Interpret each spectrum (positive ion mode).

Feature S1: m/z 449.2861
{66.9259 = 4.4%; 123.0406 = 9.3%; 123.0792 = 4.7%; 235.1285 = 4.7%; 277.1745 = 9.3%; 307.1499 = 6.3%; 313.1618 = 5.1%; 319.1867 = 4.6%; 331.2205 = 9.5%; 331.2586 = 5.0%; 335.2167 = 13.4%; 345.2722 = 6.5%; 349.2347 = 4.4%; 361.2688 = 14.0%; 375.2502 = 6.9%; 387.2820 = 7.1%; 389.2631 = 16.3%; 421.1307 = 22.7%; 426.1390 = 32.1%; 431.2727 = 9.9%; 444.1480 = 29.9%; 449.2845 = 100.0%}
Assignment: Ion formula probably C24H42NaO6+. This scan alone may not settle the call. Eluted at 566 s.

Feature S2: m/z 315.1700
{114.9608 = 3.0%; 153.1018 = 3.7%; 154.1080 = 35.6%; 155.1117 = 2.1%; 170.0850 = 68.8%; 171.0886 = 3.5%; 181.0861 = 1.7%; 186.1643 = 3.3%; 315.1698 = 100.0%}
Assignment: Small ions: 154.1080 C6H12N5+, 153.1018 C8H13N2O+. Eluted at 558 s.

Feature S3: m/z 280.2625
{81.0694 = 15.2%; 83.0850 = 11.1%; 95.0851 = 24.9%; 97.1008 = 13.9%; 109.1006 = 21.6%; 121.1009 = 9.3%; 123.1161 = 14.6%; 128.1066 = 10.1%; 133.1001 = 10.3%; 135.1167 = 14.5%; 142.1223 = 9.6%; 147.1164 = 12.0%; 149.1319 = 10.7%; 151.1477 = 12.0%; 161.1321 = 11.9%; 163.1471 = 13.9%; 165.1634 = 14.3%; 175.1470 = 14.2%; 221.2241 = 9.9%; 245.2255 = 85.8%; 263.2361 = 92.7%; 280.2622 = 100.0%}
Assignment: Likely the lipid FA 18:2 amide (C18H33NO, [M+H]+). Estimated probability 0.78. Eluted at 539 s.
Assigned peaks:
  81.0694 = C6H9+
  83.0850 = C6H11+
  95.0851 = C7H11+
  97.1008 = C7H13+
  109.1006 = C8H13+
  121.1009 = C9H13+
  123.1161 = C9H15+
  128.1066 = C7H14NO+
  133.1001 = C10H13+
  135.1167 = C10H15+
  142.1223 = C8H16NO+
  147.1164 = C11H15+
  149.1319 = C11H17+
  151.1477 = C11H19+
  163.1471 = C12H19+
  165.1634 = C12H21+
  245.2255 = C18H29+
  263.2361 = C18H31O+
  280.2622 = C18H34NO+ (precursor)

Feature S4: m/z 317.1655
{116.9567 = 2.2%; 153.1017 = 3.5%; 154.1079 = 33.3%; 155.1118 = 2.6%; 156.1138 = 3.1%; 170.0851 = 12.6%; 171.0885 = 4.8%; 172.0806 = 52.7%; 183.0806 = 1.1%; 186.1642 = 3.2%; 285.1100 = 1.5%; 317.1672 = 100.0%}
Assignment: Small ions: 154.1079 C6H12N5+, 153.1017 C8H13N2O+. Eluted at 558 s.

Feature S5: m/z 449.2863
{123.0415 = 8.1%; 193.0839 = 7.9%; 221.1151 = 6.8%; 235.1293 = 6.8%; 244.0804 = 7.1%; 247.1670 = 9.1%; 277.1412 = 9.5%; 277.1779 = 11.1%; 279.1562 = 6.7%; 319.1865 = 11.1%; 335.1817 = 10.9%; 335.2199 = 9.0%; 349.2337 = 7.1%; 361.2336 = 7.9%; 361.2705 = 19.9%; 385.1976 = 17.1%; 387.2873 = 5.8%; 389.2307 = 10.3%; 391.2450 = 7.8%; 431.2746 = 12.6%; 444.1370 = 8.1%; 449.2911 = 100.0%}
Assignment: Losses from the precursor: H2O to 431.2746. Eluted at 541 s.

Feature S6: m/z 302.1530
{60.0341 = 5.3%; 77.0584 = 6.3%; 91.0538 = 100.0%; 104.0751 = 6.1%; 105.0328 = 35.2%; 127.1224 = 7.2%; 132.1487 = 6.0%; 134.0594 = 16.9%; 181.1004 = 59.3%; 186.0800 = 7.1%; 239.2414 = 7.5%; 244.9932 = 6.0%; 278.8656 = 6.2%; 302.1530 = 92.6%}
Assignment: Likely N,N-dibenzylbenzamide, O=C(c1ccccc1)N(Cc1ccccc1)Cc1ccccc1 (C21H19NO, [M+H]+). Likely class: Benzene and substituted derivatives. Estimated probability 0.72. Eluted at 554 s.
Assigned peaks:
  91.0538 = C7H7+ benzyl/tropylium
  105.0328 = C7H5O+ benzoyl
  134.0594 = C8H8NO+
  181.1004 = C14H13+
  302.1530 = C21H20NO+ (precursor)
Candidates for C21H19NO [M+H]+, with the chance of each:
  N,N-dibenzylbenzamide, O=C(c1ccccc1)N(Cc1ccccc1)Cc1ccccc1 (0.72)
  none of these (0.28)

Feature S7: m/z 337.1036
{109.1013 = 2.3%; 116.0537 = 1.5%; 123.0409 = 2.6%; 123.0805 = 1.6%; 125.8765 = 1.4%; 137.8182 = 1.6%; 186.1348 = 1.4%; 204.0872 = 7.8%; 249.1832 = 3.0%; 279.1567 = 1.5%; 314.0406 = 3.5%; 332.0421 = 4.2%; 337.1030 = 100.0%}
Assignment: Ion formula probably C18H18NaO5+. Eluted at 533 s.

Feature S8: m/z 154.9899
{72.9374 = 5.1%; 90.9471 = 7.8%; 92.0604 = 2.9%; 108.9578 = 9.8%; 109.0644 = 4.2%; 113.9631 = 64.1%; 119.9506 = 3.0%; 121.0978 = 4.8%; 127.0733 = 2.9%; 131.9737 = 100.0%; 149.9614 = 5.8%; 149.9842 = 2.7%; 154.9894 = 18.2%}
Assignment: Reads as inorganic or metal-containing ion. Estimated probability 0.80. Eluted at 537 s.

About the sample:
MS platform: LTQ Orbitrap Elite
Run type: standard
Material: sea spray aerosol on filter
Study: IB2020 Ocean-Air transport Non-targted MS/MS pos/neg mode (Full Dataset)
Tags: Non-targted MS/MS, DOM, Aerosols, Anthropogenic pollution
